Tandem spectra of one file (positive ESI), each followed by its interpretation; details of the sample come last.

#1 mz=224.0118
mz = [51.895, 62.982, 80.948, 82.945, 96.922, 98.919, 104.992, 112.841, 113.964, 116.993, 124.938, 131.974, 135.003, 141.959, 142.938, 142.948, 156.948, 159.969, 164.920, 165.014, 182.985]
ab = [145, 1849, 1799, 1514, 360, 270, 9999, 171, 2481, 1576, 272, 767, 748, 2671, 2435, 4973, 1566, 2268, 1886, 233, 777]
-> Reads as inorganic or metal-containing ion. Retention time: 0.2 min.

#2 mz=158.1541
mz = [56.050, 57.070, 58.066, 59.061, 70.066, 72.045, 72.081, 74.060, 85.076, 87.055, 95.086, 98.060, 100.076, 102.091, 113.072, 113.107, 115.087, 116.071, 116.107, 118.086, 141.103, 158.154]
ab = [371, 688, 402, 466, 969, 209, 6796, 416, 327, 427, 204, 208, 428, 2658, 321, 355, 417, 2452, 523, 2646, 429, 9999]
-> Losses from the precursor: C4H8 to 102.091. Assigned ions: 102.091 C5H12NO+, 72.081 C4H10N+. Likely formula C9H19NO ([M+H]+, ion C9H20NO+). Retention time: 0.4 min.

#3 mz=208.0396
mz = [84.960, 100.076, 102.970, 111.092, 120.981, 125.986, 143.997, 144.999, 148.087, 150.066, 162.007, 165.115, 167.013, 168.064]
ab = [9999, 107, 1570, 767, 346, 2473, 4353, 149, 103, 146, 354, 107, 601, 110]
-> Likely calcium adduct ion: CaC7H10N3O2+. Retention time: 0.4 min.

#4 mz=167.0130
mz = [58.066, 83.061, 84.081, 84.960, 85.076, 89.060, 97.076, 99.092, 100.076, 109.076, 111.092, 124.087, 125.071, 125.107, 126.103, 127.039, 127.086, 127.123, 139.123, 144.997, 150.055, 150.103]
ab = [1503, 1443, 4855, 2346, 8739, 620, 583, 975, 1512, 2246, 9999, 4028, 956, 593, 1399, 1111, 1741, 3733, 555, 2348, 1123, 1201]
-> Reads as inorganic or metal-containing ion. A better scan would help confirm this. Retention time: 0.4 min.

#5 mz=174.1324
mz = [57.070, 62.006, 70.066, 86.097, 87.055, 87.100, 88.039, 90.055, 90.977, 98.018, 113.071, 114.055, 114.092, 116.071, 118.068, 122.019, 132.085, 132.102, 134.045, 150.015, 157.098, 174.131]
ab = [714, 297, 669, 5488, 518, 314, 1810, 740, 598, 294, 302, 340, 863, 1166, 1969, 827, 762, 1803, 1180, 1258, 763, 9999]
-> Losses from the precursor: C3H6 to 132.085. Small ions: 86.097 C5H12N+, 70.066 C4H8N+, 57.070 C4H9+. Possible markers: 86.097 (leucine or isoleucine immonium). Formula: undetermined. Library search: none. Retention time: 0.5 min.

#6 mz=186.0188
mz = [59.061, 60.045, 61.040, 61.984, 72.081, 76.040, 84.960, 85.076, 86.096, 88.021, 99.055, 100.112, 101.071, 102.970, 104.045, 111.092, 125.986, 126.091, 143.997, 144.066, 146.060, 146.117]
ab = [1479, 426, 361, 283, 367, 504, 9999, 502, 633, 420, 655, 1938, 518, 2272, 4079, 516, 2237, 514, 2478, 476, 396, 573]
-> Tentative composition C10H4NO3+. Possibly formed in the source. Much of the strong signal is not assigned to this ion. Retention time: 0.6 min.

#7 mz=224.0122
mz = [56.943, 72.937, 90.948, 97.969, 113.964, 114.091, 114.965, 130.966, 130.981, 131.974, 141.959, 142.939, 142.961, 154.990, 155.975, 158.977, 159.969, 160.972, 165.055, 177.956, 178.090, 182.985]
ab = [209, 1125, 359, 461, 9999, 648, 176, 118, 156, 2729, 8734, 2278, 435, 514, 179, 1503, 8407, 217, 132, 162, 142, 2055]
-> Reads as inorganic or metal-containing ion. Retention time: 0.6 min.

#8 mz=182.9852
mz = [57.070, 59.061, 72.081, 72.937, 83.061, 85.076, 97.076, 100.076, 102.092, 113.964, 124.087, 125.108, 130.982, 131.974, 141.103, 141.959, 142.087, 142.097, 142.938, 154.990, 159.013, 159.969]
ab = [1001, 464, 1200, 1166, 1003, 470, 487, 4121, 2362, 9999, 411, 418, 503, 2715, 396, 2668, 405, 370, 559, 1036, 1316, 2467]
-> Reads as inorganic or metal-containing ion. A better scan would help confirm this. Retention time: 0.6 min.

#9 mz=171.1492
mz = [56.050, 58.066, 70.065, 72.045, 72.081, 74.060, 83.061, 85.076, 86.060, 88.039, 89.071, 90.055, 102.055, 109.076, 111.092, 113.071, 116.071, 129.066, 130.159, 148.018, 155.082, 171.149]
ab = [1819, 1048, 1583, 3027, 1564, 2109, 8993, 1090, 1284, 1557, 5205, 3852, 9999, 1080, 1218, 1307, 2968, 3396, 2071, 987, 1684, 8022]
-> Likely formula C9H18N2O ([M+H]+, ion C9H19N2O+). A better scan would help confirm this. Retention time: 0.6 min.

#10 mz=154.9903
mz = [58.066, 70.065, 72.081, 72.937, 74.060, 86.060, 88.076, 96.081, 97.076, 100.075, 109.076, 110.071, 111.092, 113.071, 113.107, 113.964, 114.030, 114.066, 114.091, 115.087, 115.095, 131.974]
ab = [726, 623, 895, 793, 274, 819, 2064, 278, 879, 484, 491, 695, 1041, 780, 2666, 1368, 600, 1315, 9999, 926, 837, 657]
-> Likely iron adduct ion: FeC4H7N2O+. A better scan would help confirm this. Retention time: 0.7 min.

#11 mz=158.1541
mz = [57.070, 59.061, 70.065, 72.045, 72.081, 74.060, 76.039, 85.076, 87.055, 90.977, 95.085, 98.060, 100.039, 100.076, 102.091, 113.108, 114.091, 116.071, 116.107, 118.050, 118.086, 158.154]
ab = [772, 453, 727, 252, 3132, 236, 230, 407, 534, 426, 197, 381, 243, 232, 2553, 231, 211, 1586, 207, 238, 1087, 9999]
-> Losses from the precursor: C4H8 to 102.091. Fragment formulas: 102.091 C5H12NO+, 72.081 C4H10N+. Likely formula C9H19NO ([M+H]+, ion C9H20NO+). Retention time: 0.7 min.

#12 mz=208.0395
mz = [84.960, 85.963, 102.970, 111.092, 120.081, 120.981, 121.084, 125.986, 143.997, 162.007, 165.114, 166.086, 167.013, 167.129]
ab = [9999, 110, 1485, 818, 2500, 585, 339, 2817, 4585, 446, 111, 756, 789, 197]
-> Reads as inorganic or metal-containing ion. Retention time: 0.7 min.

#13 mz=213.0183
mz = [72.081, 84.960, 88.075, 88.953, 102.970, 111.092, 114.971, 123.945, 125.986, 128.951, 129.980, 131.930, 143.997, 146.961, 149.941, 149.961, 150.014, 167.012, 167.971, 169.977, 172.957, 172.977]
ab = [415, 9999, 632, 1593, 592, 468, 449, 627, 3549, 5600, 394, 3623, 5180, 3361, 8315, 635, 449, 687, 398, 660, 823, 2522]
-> Reads as inorganic or metal-containing ion. Retention time: 0.8 min.

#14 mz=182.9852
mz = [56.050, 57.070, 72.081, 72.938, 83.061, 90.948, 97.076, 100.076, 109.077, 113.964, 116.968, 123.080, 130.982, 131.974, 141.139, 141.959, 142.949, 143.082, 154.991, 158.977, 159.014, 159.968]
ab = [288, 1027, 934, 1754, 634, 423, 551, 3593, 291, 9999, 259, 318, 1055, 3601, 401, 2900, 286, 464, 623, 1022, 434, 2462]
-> Reads as inorganic or metal-containing ion. Retention time: 0.8 min.

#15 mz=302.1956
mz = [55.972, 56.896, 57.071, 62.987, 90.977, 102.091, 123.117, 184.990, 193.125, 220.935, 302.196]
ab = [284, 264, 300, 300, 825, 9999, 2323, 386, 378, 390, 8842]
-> Main product ions: 123.117 C9H15+, 102.091 C5H12NO+. [M+H]+ of C15H27NO5; best candidate, uncertain: CC1(C)CC(OC(=O)CCC(=O)O)CC(C)(C)N1CCO. Retention time: 0.8 min.
Possible structures for C15H27NO5 [M+H]+ (probability): CC1(C)CC(OC(=O)CCC(=O)O)CC(C)(C)N1CCO, p=0.62 | CC1(C)CC(O)CC(C)(C)N1CCOC(=O)CCC(=O)O, p=0.05 | CCON1C(C)(C)CC(OC(=O)CCC(=O)O)CC1(C)C, p=0.04 | CC(O)N1C(C)(C)CC(OC(=O)CCC(=O)O)CC1(C)C, p=0.03 | other, p=0.26

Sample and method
Species: Rattus norvegicus
MS platform: Q Exactive
Preparation in this study: Thermo Q Exactive, C18 reversed-phase UHPLC, positive polarity LC-MS/MS, 5 uL injection.
Material: plasma
Method: C18 RP-UHPLC, Q Exactive, positive mode
Keywords: Urine, Plasma, metabolomics
